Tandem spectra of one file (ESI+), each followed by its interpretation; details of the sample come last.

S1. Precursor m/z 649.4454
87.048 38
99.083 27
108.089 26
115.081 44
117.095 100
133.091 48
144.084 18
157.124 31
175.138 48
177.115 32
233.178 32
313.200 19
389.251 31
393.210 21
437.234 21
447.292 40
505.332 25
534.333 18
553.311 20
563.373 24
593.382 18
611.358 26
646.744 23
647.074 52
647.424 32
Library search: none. Formula: undetermined. Neutral losses: C4H8 to 593.382. Retention time: 552 s.

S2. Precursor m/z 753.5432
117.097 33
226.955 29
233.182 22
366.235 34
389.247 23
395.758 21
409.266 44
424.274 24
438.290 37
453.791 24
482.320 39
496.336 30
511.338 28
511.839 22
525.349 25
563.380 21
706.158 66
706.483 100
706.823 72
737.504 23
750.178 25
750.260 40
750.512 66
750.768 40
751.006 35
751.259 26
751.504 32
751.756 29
A weak lead: PS 32:0, C38H74NO10P, [M+NH4]+. Retention time: 699 s.

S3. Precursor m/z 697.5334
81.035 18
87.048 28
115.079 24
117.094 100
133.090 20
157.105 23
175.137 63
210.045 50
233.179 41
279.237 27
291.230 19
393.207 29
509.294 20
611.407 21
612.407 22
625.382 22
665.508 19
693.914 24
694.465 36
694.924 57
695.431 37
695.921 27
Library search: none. Formula: undetermined. Neutral losses: CH4O to 665.508. Retention time: 450 s.

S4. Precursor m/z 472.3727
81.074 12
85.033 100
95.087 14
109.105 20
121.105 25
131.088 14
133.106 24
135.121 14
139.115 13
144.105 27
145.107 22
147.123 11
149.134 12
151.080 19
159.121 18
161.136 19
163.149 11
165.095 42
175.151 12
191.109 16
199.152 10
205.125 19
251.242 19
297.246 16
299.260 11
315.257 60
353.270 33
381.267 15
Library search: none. Formula: undetermined. Retention time: 390 s.

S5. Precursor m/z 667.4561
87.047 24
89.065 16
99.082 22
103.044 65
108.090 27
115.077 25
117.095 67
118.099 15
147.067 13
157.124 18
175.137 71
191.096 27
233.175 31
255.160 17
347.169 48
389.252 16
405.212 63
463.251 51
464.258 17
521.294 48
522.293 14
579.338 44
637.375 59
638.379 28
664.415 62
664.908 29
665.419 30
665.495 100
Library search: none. Formula: undetermined. Retention time: 480 s.

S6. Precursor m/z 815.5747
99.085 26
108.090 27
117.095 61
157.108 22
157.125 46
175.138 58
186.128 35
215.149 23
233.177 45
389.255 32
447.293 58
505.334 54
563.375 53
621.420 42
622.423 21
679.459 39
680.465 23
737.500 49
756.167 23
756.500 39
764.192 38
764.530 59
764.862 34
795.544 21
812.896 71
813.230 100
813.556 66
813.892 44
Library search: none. Formula: undetermined. Neutral losses: C3H9N to 756.500. Retention time: 585 s.

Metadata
Organism or sample type: Mus musculus
MS platform: impact
This injection: treatment: uninfected control; infection phase: post; health: healthy; time: day 14 post-infection; extract: 50% methanol; material: feces; latitude and longitude as deposited: 32.84 N, 117.26 W; method: LC-MS C18 positive ESI, maXis Impact
